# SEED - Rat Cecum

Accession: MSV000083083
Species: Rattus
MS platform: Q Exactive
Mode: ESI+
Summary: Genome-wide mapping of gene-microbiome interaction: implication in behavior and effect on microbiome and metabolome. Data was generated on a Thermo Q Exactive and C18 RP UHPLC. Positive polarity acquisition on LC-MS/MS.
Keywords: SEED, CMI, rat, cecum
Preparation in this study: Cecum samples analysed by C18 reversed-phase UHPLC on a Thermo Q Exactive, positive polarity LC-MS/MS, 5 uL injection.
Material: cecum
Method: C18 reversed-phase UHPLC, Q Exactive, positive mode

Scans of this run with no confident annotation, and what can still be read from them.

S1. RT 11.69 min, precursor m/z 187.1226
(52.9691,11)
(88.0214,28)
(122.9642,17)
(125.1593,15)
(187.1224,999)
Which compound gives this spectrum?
Best ion formula, uncertain: C12H15N2+. This ion alone may not settle the call.

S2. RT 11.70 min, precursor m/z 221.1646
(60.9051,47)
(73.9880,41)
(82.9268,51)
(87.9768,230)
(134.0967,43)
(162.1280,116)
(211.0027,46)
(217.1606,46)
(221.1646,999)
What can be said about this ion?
The ion is C13H21N2O+. This scan alone may not settle the call.

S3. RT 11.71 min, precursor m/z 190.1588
(107.0601,88)
(108.0549,17)
(148.0762,18)
(148.0867,69)
(148.1118,234) = C10H14N+ loss of C3H6
(149.0819,54)
(149.1073,14)
(174.1138,19)
(174.1277,15) = C12H16N+ loss of CH4
(180.1398,12)
(190.1586,999) = C13H20N+ (precursor)
Best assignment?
Best ion formula, uncertain: C13H20N+.

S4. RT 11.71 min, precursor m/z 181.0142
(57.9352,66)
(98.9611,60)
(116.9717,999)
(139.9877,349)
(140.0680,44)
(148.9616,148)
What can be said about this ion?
Likely inorganic or metal-containing ion.

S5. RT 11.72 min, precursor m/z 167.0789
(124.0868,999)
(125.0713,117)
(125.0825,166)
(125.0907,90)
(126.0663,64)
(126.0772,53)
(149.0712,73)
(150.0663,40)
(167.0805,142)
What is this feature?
Small ions: 126.0663 C5H8N3O+, 125.0713 C6H9N2O+.

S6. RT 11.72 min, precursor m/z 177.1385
(134.0962,749) = C9H12N+ loss of C2H5N
(135.0999,33)
(136.1116,44) = C9H14N+ loss of C2H3N
(160.1114,35) = C11H14N+ loss of NH3
(177.1379,999) = C11H17N2+ (precursor)
Identity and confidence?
Ion C11H17N2+, likely [M+H]+ of C11H16N2; structure open.
Chance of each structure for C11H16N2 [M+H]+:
  1-(3-Methylphenyl)piperazine, Cc1cccc(N2CCNCC2)c1, p=0.20
  1-(4-methylphenyl)piperazine, Cc1ccc(N2CCNCC2)cc1, p=0.05
  Ortho-Methylphenylpiperazine, Cc1ccccc1N1CCNCC1, p=0.03
  1-methyl-3-phenylpiperazine, CN1CCNC(c2ccccc2)C1, p=0.03
  other, p=0.69

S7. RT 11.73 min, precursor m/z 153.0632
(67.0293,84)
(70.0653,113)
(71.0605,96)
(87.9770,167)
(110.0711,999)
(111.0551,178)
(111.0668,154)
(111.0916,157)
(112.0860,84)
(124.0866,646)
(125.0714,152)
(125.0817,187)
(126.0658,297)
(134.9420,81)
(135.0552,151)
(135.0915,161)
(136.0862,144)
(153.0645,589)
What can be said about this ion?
Small ions: 111.0668 C4H7N4+, 111.0551 C5H7N2O+, 71.0605 C3H7N2+, 70.0653 C4H8N+.

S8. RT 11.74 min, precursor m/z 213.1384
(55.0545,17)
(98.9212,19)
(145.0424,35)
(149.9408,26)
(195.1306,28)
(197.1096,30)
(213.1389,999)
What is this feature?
Best ion formula, uncertain: C14H17N2+. This ion alone may not settle the call.

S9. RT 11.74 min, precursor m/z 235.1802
(77.0761,23)
(134.0962,110) = C9H12N+ loss of C5H11NO
(141.1569,27)
(176.0818,52)
(176.1426,61) = C12H18N+ loss of C2H5NO
(235.1801,999) = C14H23N2O+ (precursor)
Best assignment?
Ion C14H23N2O+, likely [M+H]+ of C14H22N2O; structure open.
Chance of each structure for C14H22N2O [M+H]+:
  CC(=O)NC(C)(C)Cc1ccc(N(C)C)cc1, p=0.22
  3-(2-methyl-6-propan-2-ylanilino)butanamide, Cc1cccc(C(C)C)c1NC(C)CC(N)=O, p=0.03
  other, p=0.75

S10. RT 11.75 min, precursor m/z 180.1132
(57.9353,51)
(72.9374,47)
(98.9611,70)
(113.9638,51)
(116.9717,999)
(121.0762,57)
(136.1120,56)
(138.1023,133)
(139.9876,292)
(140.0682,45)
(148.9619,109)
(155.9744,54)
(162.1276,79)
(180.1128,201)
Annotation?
Best ion formula, uncertain: C9H14N3O+. This scan alone may not settle the call. Some main peaks are unassigned, so the spectrum may be mixed.

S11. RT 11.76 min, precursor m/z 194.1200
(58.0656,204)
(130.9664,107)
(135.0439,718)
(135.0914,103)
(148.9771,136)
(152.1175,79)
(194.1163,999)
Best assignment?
Small ions: 58.0656 C3H8N+.

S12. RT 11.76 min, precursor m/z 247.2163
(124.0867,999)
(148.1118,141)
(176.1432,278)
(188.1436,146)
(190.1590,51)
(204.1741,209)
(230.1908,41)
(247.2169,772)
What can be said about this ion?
Losses from the precursor: C3H9N to 188.1436. Small ions: 148.1118 C10H14N+.

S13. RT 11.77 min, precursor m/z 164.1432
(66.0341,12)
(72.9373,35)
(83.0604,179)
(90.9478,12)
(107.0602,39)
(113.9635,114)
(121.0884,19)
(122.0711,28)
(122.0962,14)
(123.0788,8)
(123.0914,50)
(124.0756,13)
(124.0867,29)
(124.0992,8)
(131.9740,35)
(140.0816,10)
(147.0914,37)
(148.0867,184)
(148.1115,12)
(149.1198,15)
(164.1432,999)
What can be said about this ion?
Best ion formula, uncertain: C11H18N+.

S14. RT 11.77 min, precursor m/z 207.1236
(58.0655,550) = C3H8N+ loss of C7H7N3O
(83.0604,192) = C4H7N2+ loss of C6H8N2O
(107.0603,192) = C6H7N2+ loss of C4H8N2O
(108.0807,48) = C7H10N+ loss of C3H5N3O
(113.9637,49)
(115.9640,999)
(123.0439,238)
(124.0866,306) = C6H10N3+ loss of C4H5NO
(125.0819,43) = C5H9N4+ loss of C5H6O
(133.9750,324)
(148.0864,370) = C8H10N3+ loss of C2H5NO
(148.1120,193)
(149.0596,320)
(149.0709,155) = C8H9N2O+ loss of C2H6N2
(149.0816,47) = C7H9N4+ loss of C3H6O
(149.1065,64) = C9H13N2+ loss of CH2N2O
(150.0655,51)
(162.1276,184)
(163.1309,170)
(164.0933,61)
(164.1061,65)
(164.1184,84) = C9H14N3+ loss of HNCO
(164.1438,51)
(165.0903,59)
(165.1015,77) = C9H13N2O+ loss of CH2N2
(165.1130,603) = C8H13N4+ loss of C2H2O
(165.9913,52)
(166.0973,362) = C8H12N3O+ loss of C2H3N
(166.1091,47)
(166.1328,53)
(167.0813,56)
(184.0016,81)
(189.0906,151)
(190.0967,528) = C10H12N3O+ loss of NH3
(190.1584,239)
(207.1234,905) = C10H15N4O+ (precursor)
What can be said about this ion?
The ion is C10H15N4O+.

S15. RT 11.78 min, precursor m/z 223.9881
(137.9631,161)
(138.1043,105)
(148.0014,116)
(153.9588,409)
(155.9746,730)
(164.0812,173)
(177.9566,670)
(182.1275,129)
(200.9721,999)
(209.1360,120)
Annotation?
Likely inorganic or metal-containing ion.

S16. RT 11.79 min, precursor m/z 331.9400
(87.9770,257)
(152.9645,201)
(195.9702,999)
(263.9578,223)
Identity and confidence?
Likely inorganic or metal-containing ion.
